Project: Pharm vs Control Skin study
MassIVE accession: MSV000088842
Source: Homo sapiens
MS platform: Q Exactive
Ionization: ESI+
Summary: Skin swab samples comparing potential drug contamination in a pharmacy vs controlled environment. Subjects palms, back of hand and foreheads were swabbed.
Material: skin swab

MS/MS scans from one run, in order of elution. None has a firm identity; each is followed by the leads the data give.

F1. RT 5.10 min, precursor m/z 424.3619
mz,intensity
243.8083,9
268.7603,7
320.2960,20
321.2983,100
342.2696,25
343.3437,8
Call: Best ion formula, uncertain: C25H47N2O3+. What was isolated is the M+1 isotope of that ion.

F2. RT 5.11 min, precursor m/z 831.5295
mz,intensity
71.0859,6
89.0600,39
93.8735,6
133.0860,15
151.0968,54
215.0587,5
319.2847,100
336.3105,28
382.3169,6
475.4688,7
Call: Small ions: 151.0968 C6H15O4+, 133.0860 C6H13O3+, 89.0600 C4H9O2+, 71.0859 C5H11+. Often a marker: 89.0600 (polyethylene glycol unit); isomers are possible. Formula: undetermined. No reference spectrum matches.

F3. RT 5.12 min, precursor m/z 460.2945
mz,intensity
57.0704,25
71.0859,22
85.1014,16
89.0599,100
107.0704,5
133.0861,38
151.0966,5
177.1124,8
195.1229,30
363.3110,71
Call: [M+NH4]+ of C20H42O8S; probably CCCCCCCCCCCCOCCOCCOCCOCCOS(=O)(=O)O or a near isomer. Confidence 0.74.
Fragment ions: 363.3110 C20H43O5+ (loss of H3NO3S); 195.1229 C8H19O5+; 177.1124 C8H17O4+; 151.0966 C6H15O4+; 133.0861 C6H13O3+; 107.0704 C4H11O3+; 89.0599 C4H9O2+; 85.1014 C6H13+; 71.0859 C5H11+; 57.0704 C4H9+
Structure candidates for C20H42O8S [M+NH4]+, most likely first: 0.74 CCCCCCCCCCCCOCCOCCOCCOCCOS(=O)(=O)O; 0.26 something else

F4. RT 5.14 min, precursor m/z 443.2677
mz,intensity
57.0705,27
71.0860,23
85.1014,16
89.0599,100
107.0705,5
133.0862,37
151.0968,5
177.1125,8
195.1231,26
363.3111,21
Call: Tentatively CCCCCCCCCCCCOCCOCCOCCOCCOS(=O)(=O)O or a related isomer (C20H42O8S, [M+H]+). Likely class: Organic sulfuric acids and derivatives. Confidence 0.52.
Fragment ions: 363.3111 C20H43O5+ (loss of SO3); 195.1231 C8H19O5+; 177.1125 C8H17O4+; 151.0968 C6H15O4+; 133.0862 C6H13O3+; 107.0705 C4H11O3+; 89.0599 C4H9O2+; 85.1014 C6H13+; 71.0860 C5H11+; 57.0705 C4H9+
Structure candidates for C20H42O8S [M+H]+, most likely first: 0.52 CCCCCCCCCCCCOCCOCCOCCOCCOS(=O)(=O)O; 0.48 something else

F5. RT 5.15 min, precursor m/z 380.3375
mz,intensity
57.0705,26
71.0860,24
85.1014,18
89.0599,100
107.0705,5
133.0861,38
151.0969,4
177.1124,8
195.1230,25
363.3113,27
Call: [M+NH4]+ of C20H42O5; probably 3,6,9,12-Tetraoxatetracosan-1-ol, CCCCCCCCCCCCOCCOCCOCCOCCO or a near isomer. Likely class: Organooxygen compounds. Confidence 0.80.
Fragment ions: 363.3113 C20H43O5+ (loss of NH3); 195.1230 C8H19O5+; 151.0969 C6H15O4+; 107.0705 C4H11O3+; 85.1014 C6H13+; 71.0860 C5H11+; 57.0705 C4H9+
Structure candidates for C20H42O5 [M+NH4]+, most likely first: 0.80 3,6,9,12-Tetraoxatetracosan-1-ol, CCCCCCCCCCCCOCCOCCOCCOCCO; 0.05 2-[2-[2-[2-(5-methylundecoxy)ethoxy]ethoxy]ethoxy]ethanol, CCCCCCC(C)CCCCOCCOCCOCCOCCO; 0.15 something else

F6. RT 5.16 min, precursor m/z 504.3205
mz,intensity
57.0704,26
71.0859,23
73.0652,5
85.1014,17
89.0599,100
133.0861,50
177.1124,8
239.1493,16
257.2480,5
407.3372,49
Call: [M+NH4]+ of C22H46O9S; probably C12-alkyl-5-ethoxy-sulfate, CCCCCCCCCCCCOCCOCCOCCOCCOCCOS(=O)(=O)O or a near isomer. Confidence 0.73.
Fragment ions: 407.3372 C22H47O6+ (loss of H3NO3S); 257.2480 C16H33O2+; 239.1493 C10H23O6+; 177.1124 C8H17O4+; 133.0861 C6H13O3+; 89.0599 C4H9O2+; 85.1014 C6H13+; 73.0652 C4H9O+; 71.0859 C5H11+; 57.0704 C4H9+
Structure candidates for C22H46O9S [M+NH4]+, most likely first: 0.73 C12-alkyl-5-ethoxy-sulfate, CCCCCCCCCCCCOCCOCCOCCOCCOCCOS(=O)(=O)O; 0.27 something else

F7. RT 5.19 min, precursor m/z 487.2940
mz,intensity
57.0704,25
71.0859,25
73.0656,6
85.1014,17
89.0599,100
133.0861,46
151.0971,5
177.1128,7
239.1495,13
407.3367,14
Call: Tentatively C12-alkyl-5-ethoxy-sulfate, CCCCCCCCCCCCOCCOCCOCCOCCOCCOS(=O)(=O)O or a related isomer (C22H46O9S, [M+H]+). Confidence 0.68.
Fragment ions: 407.3367 C22H47O6+ (loss of SO3); 239.1495 C10H23O6+; 177.1128 C8H17O4+; 151.0971 C6H15O4+; 133.0861 C6H13O3+; 89.0599 C4H9O2+; 85.1014 C6H13+; 73.0656 C4H9O+; 71.0859 C5H11+; 57.0704 C4H9+
Structure candidates for C22H46O9S [M+H]+, most likely first: 0.68 C12-alkyl-5-ethoxy-sulfate, CCCCCCCCCCCCOCCOCCOCCOCCOCCOS(=O)(=O)O; 0.32 something else

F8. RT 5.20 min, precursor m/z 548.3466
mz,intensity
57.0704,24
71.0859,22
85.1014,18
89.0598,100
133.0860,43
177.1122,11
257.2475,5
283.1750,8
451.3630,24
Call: Tentatively CCCCCCCCCCCCOCCOCCOCCOCCOCCOCCOS(=O)(=O)O or a related isomer (C24H50O10S, [M+NH4]+). Confidence 0.59.
Fragment ions: 451.3630 C24H51O7+ (loss of H3NO3S); 283.1750 C12H27O7+; 257.2475 C16H33O2+; 177.1122 C8H17O4+; 133.0860 C6H13O3+; 89.0598 C4H9O2+; 85.1014 C6H13+; 71.0859 C5H11+; 57.0704 C4H9+
Structure candidates for C24H50O10S [M+NH4]+, most likely first: 0.59 CCCCCCCCCCCCOCCOCCOCCOCCOCCOCCOS(=O)(=O)O; 0.41 something else
